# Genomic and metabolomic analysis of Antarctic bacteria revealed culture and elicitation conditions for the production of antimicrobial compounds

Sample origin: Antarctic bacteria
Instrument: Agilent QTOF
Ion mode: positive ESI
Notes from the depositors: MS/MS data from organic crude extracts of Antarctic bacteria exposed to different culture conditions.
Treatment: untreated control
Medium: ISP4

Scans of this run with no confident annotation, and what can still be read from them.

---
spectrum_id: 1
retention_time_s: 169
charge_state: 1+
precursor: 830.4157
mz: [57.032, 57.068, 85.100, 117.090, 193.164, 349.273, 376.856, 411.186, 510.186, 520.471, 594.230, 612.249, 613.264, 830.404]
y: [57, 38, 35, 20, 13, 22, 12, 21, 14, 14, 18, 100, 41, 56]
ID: Fragments with one fitting formula: 85.100 C6H13+, 57.068 C4H9+, 57.032 C3H5O+.

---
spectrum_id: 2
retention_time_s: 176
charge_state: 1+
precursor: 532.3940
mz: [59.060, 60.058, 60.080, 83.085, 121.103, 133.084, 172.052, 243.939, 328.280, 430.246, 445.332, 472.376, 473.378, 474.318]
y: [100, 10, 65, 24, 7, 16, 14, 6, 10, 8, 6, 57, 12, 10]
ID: Losses from the precursor: C2H4O2 to 472.376. Fragments with one fitting formula: 83.085 C6H11+, 60.080 C3H10N+, 59.060 C2H7N2+.

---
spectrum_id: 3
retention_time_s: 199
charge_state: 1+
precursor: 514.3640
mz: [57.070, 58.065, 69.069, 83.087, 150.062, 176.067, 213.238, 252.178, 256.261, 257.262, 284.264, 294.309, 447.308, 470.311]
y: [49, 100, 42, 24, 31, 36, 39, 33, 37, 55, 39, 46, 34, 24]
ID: Fragments with one fitting formula: 83.087 C6H11+, 69.069 C5H9+, 58.065 C3H8N+, 57.070 C4H9+.

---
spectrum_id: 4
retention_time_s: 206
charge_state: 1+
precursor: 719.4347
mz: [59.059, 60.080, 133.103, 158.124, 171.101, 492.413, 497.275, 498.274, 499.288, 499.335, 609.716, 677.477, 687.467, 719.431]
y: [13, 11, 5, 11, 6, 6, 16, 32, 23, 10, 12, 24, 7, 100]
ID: Fragments with one fitting formula: 60.080 C3H10N+, 59.059 C2H7N2+.
